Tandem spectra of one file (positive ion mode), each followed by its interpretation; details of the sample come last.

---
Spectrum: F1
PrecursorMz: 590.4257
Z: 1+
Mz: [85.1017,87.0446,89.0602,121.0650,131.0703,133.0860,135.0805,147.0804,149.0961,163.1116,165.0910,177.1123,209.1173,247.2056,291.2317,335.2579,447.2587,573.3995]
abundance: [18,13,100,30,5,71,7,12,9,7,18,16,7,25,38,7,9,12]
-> [M+NH4]+ of C31H56O9; a weak lead is CCCCCCCCCc1ccc(OCCOCCOCCOCCOCCOCCOCCOCCO)cc1 or something close to it. Class: Phenol ethers. tR 640 s.
Possible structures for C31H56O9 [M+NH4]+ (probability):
- 0.30 CCCCCCCCCc1ccc(OCCOCCOCCOCCOCCOCCOCCOCCO)cc1
- 0.20 CCCCCCC(C)(C)c1ccc(OCCOCCOCCOCCOCCOCCOCCOCCO)cc1
- 0.50 not listed
Assigned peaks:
- 573.3995 C31H57O9+ (NH3 lost)
- 447.2587 C22H39O9+
- 291.2317 C19H31O2+
- 247.2056 C17H27O+
- 209.1173 C12H17O3+
- 165.0910 C10H13O2+
- 163.1116 C11H15O+
- 149.0961 C10H13O+
- 147.0804 C10H11O+
- 135.0805 C9H11O+
- 131.0703 C6H11O3+
- 121.0650 C8H9O+
- 87.0446 C4H7O2+
- 85.1017 C6H13+

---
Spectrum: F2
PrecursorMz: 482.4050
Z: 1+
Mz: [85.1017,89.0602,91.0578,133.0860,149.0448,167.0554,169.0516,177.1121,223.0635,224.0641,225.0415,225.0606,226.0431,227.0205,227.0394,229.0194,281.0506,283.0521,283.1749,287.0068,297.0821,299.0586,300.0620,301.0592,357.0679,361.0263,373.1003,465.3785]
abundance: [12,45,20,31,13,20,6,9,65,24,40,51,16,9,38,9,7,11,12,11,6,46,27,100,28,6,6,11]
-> C25H56NO7+; most likely C25H52O7 as [M+NH4]+. No structure assigned. Some main peaks are unassigned, so the spectrum may be mixed. tR 651 s.

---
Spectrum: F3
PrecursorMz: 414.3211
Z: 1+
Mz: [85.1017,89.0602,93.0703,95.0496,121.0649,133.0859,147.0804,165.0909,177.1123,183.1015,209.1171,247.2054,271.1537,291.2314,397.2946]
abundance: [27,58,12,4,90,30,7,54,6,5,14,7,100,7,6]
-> C23H44NO5+; most likely C23H40O5 as [M+NH4]+. No structure assigned. tR 640 s.
Possible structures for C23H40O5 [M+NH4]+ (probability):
- 0.30 CCCCCCC(C)(C)c1ccc(OCCOCCOCCOCCO)cc1
- 0.70 not listed
Assigned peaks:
- 397.2946 C23H41O5+ (NH3 lost)
- 271.1537 C14H23O5+
- 209.1171 C12H17O3+
- 183.1015 C10H15O3+
- 165.0909 C10H13O2+
- 147.0804 C10H11O+
- 121.0649 C8H9O+
- 95.0496 C6H7O+
- 93.0703 C7H9+
- 85.1017 C6H13+

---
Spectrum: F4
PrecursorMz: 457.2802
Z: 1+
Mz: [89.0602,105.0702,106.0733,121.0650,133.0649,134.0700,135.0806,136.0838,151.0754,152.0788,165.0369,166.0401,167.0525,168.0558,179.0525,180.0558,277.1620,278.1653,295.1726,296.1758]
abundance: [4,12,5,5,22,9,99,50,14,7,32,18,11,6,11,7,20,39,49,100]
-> C25H45O3S2+; most likely C25H44O3S2 as [M+H]+. No structure assigned. tR 649 s.
Assigned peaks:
- 295.1726 C17H27O2S+
- 277.1620 C17H25OS+
- 179.0525 C10H11OS+
- 167.0525 C9H11OS+
- 165.0369 C9H9OS+
- 151.0754 C9H11O2+
- 135.0806 C9H11O+
- 133.0649 C9H9O+
- 121.0650 C8H9O+
- 105.0702 C8H9+

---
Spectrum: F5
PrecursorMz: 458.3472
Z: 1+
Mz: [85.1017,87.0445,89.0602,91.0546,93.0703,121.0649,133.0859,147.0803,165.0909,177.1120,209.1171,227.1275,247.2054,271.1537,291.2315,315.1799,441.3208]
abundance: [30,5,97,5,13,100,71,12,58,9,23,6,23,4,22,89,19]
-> [M+NH4]+ of C25H44O6; a weak lead is CCCCCCCCCc1ccc(OCCOCCOCCOCCOCCO)cc1 or something close to it. Class: Benzene and substituted derivatives. tR 640 s.
Possible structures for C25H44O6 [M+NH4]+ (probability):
- 0.28 CCCCCCC(C)(C)c1ccc(OCCOCCOCCOCCOCCO)cc1
- 0.14 CCCCCCCCCc1ccc(OCCOCCOCCOCCOCCO)cc1
- 0.58 not listed
Assigned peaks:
- 441.3208 C25H45O6+ (NH3 lost)
- 315.1799 C16H27O6+
- 271.1537 C14H23O5+
- 247.2054 C17H27O+
- 227.1275 C12H19O4+
- 209.1171 C12H17O3+
- 165.0909 C10H13O2+
- 147.0803 C10H11O+
- 121.0649 C8H9O+
- 93.0703 C7H9+
- 91.0546 C7H7+
- 87.0445 C4H7O2+
- 85.1017 C6H13+

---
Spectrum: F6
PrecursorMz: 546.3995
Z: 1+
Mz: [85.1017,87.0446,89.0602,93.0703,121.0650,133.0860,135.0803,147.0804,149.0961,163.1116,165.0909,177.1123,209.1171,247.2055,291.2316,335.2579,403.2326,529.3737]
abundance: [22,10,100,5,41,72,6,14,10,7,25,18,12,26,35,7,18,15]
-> [M+NH4]+ of C29H52O8; a weak lead is CCCCCCCCCc1ccc(OCCOCCOCCOCCOCCOCCOCCO)cc1 or something close to it. Class: Benzene and substituted derivatives. tR 641 s.
Possible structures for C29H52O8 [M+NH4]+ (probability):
- 0.22 CCCCCCCCCc1ccc(OCCOCCOCCOCCOCCOCCOCCO)cc1
- 0.18 CCCCCCC(C)(C)c1ccc(OCCOCCOCCOCCOCCOCCOCCO)cc1
- 0.60 not listed
Assigned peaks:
- 529.3737 C29H53O8+ (NH3 lost)
- 403.2326 C20H35O8+
- 291.2316 C19H31O2+
- 247.2055 C17H27O+
- 209.1171 C12H17O3+
- 165.0909 C10H13O2+
- 163.1116 C11H15O+
- 149.0961 C10H13O+
- 147.0804 C10H11O+
- 135.0803 C9H11O+
- 121.0650 C8H9O+
- 93.0703 C7H9+
- 87.0446 C4H7O2+
- 85.1017 C6H13+

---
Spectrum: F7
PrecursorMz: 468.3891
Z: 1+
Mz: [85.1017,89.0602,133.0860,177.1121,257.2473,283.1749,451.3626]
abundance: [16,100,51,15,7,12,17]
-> C24H54NO7+; most likely C24H50O7 as [M+NH4]+. No structure assigned. tR 651 s.
Possible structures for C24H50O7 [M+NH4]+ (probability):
- 0.32 Hexaethylene glycol monododecyl ether, CCCCCCCCCCCCOCCOCCOCCOCCOCCOCCO
- 0.05 CCCCCCCCCCC(C)OCCOCCOCCOCCOCCOCCO (in silico)
- 0.63 not listed
Assigned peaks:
- 451.3626 C24H51O7+ (NH3 lost)
- 283.1749 C12H27O7+
- 257.2473 C16H33O2+
- 85.1017 C6H13+

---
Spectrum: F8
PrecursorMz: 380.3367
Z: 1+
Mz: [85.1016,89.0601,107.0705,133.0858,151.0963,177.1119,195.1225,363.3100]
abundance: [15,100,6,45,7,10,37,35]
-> [M+NH4]+ of C20H42O5; probably 3,6,9,12-Tetraoxatetracosan-1-ol, CCCCCCCCCCCCOCCOCCOCCOCCO or a near isomer. tR 653 s.
Possible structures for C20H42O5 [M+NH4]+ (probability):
- 0.83 3,6,9,12-Tetraoxatetracosan-1-ol, CCCCCCCCCCCCOCCOCCOCCOCCO
- 0.06 2-[2-[2-[2-(3-methylundecoxy)ethoxy]ethoxy]ethoxy]ethanol, CCCCCCCCC(C)CCOCCOCCOCCOCCO
- 0.11 not listed
Assigned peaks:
- 363.3100 C20H43O5+ (NH3 lost)
- 195.1225 C8H19O5+
- 151.0963 C6H15O4+
- 107.0705 C4H11O3+
- 85.1016 C6H13+

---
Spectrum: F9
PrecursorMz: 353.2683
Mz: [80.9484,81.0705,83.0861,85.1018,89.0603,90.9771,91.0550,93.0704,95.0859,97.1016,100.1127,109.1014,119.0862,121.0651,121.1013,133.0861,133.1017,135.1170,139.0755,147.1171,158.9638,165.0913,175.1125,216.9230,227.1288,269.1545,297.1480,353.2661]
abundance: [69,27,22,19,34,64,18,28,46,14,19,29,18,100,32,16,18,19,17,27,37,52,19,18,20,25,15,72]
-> Fragments with one fitting formula: 165.0913 C10H13O2+, 147.1171 C11H15+, 139.0755 C8H11O2+, 135.1170 C10H15+, 133.1017 C10H13+, 133.0861 C6H13O3+, 121.1013 C9H13+, 121.0651 C8H9O+, 109.1014 C8H13+, 97.1016 C7H13+, 95.0859 C7H11+, 93.0704 C7H9+. tR 644 s.

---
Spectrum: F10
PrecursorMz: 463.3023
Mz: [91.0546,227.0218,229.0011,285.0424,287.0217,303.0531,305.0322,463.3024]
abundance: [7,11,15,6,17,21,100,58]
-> Best ion formula, uncertain: C25H44NaO6+. Some main peaks are unassigned, so the spectrum may be mixed. tR 641 s.

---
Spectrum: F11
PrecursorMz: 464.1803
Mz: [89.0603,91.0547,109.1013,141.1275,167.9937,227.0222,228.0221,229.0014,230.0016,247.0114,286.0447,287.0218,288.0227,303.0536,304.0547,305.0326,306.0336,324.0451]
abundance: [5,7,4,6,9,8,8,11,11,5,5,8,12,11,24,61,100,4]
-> Fragments with one fitting formula: 141.1275 C9H17O+, 91.0547 C7H7+. tR 643 s.

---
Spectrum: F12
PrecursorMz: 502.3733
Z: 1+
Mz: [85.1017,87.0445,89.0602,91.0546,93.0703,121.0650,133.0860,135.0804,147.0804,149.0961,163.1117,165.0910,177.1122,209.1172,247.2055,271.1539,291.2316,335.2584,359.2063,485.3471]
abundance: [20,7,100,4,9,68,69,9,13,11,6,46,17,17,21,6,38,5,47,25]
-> [M+NH4]+ of C27H48O7; a weak lead is CCCCCCCCCc1ccc(OCCOCCOCCOCCOCCOCCO)cc1 or something close to it. Class: Benzene and substituted derivatives. tR 642 s.
Possible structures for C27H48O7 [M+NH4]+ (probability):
- 0.21 CCCCCCC(C)(C)c1ccc(OCCOCCOCCOCCOCCOCCO)cc1
- 0.14 CCCCCCCCCc1ccc(OCCOCCOCCOCCOCCOCCO)cc1
- 0.65 not listed
Assigned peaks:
- 485.3471 C27H49O7+ (NH3 lost)
- 359.2063 C18H31O7+
- 271.1539 C14H23O5+
- 247.2055 C17H27O+
- 209.1172 C12H17O3+
- 165.0910 C10H13O2+
- 163.1117 C11H15O+
- 149.0961 C10H13O+
- 147.0804 C10H11O+
- 135.0804 C9H11O+
- 121.0650 C8H9O+
- 93.0703 C7H9+
- 91.0546 C7H7+
- 87.0445 C4H7O2+
- 85.1017 C6H13+

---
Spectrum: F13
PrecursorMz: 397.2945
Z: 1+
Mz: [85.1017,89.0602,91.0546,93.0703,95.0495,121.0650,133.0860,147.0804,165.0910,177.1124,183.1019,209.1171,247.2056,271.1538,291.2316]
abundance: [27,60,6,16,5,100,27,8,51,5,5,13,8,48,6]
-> [M+H]+ of C23H40O5; a weak lead is nonoxynol 4, CCCCCCCCCc1ccc(OCCOCCOCCOCCO)cc1 or something close to it. tR 642 s.
Possible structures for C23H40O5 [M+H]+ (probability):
- 0.25 CCCCCCC(C)(C)c1ccc(OCCOCCOCCOCCO)cc1
- 0.19 nonoxynol 4, CCCCCCCCCc1ccc(OCCOCCOCCOCCO)cc1
- 0.56 not listed
Assigned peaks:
- 291.2316 C19H31O2+
- 271.1538 C14H23O5+
- 247.2056 C17H27O+
- 209.1171 C12H17O3+
- 183.1019 C10H15O3+
- 165.0910 C10H13O2+
- 147.0804 C10H11O+
- 121.0650 C8H9O+
- 95.0495 C6H7O+
- 93.0703 C7H9+
- 91.0546 C7H7+
- 85.1017 C6H13+

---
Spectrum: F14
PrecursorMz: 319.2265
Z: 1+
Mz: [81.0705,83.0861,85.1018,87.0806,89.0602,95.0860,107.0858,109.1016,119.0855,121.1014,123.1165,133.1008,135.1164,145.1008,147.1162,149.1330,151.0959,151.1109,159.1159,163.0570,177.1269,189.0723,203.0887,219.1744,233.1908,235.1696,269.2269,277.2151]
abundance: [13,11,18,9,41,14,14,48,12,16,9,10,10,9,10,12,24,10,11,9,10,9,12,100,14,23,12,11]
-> C20H31O3+; most likely C20H30O3 as [M+H]+. No structure assigned. tR 646 s.
Assigned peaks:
- 235.1696 C15H23O2+ (C5H8O lost)
- 233.1908 C16H25O+ (C4H6O2 lost)
- 219.1744 C15H23O+
- 177.1269 C12H17O+
- 151.1109 C10H15O+
- 149.1330 C11H17+
- 147.1162 C11H15+
- 145.1008 C11H13+
- 135.1164 C10H15+
- 133.1008 C10H13+
- 123.1165 C9H15+
- 121.1014 C9H13+
- 119.0855 C9H11+
- 109.1016 C8H13+
- 107.0858 C8H11+
- 95.0860 C7H11+
- 87.0806 C5H11O+
- 85.1018 C6H13+
- 83.0861 C6H11+
- 81.0705 C6H9+

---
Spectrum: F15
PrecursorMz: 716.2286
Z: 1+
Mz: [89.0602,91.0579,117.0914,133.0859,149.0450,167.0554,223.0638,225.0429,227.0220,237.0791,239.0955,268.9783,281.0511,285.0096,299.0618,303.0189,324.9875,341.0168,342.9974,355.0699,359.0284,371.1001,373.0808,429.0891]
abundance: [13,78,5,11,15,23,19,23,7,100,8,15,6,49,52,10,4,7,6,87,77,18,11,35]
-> Likely siloxane background ion. tR 645 s.

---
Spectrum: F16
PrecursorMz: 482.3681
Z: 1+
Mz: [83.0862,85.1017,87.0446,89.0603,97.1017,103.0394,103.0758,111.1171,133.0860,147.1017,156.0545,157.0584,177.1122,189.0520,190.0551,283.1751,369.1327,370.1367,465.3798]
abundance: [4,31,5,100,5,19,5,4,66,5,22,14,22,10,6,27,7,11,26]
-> C24H52NO8+; most likely C24H48O8 as [M+NH4]+. No structure assigned. tR 648 s.
Possible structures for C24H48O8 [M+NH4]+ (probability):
- 0.24 3,6,9,12,15,18-Hexaoxatriacontanoic acid, CCCCCCCCCCCCOCCOCCOCCOCCOCCOCC(=O)O
- 0.76 not listed
Assigned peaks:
- 283.1751 C12H27O7+
- 177.1122 C8H17O4+
- 147.1017 C7H15O3+
- 133.0860 C6H13O3+
- 111.1171 C8H15+
- 103.0758 C5H11O2+
- 103.0394 C4H7O3+
- 97.1017 C7H13+
- 89.0603 C4H9O2+
- 87.0446 C4H7O2+
- 85.1017 C6H13+
- 83.0862 C6H11+

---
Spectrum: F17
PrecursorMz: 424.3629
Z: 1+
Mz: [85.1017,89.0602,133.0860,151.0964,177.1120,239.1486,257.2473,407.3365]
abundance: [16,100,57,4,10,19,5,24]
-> [M+NH4]+ of C22H46O6; a weak lead is Laureth-5, CCCCCCCCCCCCOCCOCCOCCOCCOCCO or something close to it. tR 653 s.
Possible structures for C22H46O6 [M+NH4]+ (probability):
- 0.58 Laureth-5, CCCCCCCCCCCCOCCOCCOCCOCCOCCO
- 0.42 not listed
Assigned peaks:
- 407.3365 C22H47O6+ (NH3 lost)
- 239.1486 C10H23O6+
- 151.0964 C6H15O4+
- 85.1017 C6H13+

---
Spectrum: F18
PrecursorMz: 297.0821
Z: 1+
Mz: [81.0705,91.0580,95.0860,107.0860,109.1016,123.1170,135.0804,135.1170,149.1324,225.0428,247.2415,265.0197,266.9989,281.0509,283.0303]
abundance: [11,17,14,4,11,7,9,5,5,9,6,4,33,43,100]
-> Likely iron adduct ion: FeC10H25O4S+. tR 652 s.

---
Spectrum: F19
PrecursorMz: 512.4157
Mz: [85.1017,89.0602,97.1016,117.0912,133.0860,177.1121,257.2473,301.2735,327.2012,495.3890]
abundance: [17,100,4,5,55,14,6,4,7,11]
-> [M+NH4]+ of C26H54O8; a weak lead is Dodecylheptaglycol, CCCCCCCCCCCCOCCOCCOCCOCCOCCOCCOCCO or something close to it. tR 651 s.
Possible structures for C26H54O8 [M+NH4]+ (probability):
- 0.54 Dodecylheptaglycol, CCCCCCCCCCCCOCCOCCOCCOCCOCCOCCOCCO
- 0.46 not listed
Assigned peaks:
- 495.3890 C26H55O8+ (NH3 lost)
- 327.2012 C14H31O8+
- 257.2473 C16H33O2+
- 177.1121 C8H17O4+
- 133.0860 C6H13O3+
- 117.0912 C6H13O2+
- 97.1016 C7H13+
- 89.0602 C4H9O2+
- 85.1017 C6H13+

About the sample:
Source given for the study: environmental samples
Acquired on: Q Exactive
Method: C18 reverse phase, Q Exactive
Setting: reef
Extract: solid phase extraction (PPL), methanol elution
Depth (m): 10
Material: seawater dissolved organic matter
Study: DOM samples from Aruba 2019
MassIVE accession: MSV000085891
